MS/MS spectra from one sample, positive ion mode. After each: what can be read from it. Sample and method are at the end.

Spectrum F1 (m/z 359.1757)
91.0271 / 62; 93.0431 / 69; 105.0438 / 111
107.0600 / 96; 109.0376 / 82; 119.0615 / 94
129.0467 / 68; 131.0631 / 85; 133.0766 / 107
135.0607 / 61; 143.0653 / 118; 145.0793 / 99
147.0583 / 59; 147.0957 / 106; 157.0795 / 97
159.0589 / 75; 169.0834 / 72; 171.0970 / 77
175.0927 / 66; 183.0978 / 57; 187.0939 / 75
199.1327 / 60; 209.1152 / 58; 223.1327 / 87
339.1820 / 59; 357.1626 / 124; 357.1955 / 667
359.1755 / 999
Low-mass fragments fit 107.0600 C6H7N2+. It comes off at 179 s.

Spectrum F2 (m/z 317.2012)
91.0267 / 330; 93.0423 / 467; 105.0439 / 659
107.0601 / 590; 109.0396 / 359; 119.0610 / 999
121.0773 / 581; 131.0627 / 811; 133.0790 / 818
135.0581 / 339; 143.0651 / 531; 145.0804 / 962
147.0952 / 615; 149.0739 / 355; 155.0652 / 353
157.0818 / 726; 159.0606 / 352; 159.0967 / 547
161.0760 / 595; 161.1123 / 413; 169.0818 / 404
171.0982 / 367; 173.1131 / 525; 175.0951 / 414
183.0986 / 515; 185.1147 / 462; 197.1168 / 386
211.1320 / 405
Low-mass fragments fit 119.0610 C7H7N2+, 109.0396 C5H5N2O+, 107.0601 C6H7N2+. It comes off at 169 s.

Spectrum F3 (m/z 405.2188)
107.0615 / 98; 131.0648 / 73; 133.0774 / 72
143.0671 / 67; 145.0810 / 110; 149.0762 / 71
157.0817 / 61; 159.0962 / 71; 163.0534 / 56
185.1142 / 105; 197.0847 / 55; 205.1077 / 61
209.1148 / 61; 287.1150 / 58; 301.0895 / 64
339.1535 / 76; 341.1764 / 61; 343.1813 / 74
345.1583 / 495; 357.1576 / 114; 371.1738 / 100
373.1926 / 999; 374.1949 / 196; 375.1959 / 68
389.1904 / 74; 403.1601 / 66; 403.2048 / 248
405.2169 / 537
Losses from the precursor: CH4O to 373.1926. It comes off at 166 s.

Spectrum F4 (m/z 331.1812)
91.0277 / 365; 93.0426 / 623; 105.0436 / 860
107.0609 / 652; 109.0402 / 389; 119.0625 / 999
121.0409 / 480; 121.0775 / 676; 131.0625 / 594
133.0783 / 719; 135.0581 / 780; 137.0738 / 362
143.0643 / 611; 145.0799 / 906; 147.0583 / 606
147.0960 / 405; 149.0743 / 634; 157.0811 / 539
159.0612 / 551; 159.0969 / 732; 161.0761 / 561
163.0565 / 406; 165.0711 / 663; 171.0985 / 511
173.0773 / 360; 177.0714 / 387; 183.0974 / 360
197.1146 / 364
Low-mass fragments fit 109.0402 C5H5N2O+, 107.0609 C6H7N2+. It comes off at 167 s.

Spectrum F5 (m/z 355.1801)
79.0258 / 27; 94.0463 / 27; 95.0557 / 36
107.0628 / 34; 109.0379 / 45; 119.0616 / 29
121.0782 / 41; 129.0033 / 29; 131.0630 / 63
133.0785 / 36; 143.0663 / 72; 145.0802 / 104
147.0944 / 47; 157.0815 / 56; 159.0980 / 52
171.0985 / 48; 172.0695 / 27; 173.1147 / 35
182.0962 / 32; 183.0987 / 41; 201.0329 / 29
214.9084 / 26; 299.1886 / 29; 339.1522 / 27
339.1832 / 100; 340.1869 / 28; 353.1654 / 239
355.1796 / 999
Not annotated. It comes off at 185 s.

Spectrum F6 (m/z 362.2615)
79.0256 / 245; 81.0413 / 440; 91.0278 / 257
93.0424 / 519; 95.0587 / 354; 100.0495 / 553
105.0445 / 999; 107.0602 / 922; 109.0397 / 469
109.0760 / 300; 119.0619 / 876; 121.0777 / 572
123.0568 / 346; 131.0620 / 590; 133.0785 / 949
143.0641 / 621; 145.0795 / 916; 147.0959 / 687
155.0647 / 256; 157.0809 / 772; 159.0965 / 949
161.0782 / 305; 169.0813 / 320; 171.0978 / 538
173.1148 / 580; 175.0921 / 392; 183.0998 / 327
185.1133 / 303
Low-mass fragments fit 109.0760 C6H9N2+, 109.0397 C5H5N2O+, 107.0602 C6H7N2+, 105.0445 C6H5N2+. It comes off at 167 s.

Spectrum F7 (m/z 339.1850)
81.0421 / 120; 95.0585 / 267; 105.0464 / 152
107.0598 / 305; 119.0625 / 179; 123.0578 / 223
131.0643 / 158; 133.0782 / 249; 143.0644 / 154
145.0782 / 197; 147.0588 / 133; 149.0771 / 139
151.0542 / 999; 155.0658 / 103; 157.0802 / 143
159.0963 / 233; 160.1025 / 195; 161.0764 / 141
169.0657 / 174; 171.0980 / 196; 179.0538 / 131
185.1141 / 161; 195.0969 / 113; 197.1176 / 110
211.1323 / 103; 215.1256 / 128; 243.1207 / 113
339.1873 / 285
Low-mass fragments fit 107.0598 C6H7N2+. It comes off at 174 s.

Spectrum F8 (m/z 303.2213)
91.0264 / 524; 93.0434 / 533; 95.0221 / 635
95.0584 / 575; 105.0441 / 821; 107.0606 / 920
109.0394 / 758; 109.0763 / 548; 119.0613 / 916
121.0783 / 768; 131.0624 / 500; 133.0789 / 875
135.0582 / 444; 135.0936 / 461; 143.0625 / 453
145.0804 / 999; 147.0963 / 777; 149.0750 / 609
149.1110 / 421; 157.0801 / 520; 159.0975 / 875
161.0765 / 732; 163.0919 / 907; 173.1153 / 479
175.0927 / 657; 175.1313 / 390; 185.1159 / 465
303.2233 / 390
Unassigned. It comes off at 164 s.

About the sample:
Organism or sample type: Sarcophyton trocheliophorum
Mass spectrometer: maXis
Preparation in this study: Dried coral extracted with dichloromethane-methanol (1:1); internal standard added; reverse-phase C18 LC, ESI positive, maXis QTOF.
This injection: extract: dichloromethane-methanol (1:1); method: C18 reverse phase, ESI positive, maXis; latitude and longitude as deposited: 7.18 N, 134.36 E; material: soft coral tissue, dried
Title: Sarcophyton coral samples from Palau
MassIVE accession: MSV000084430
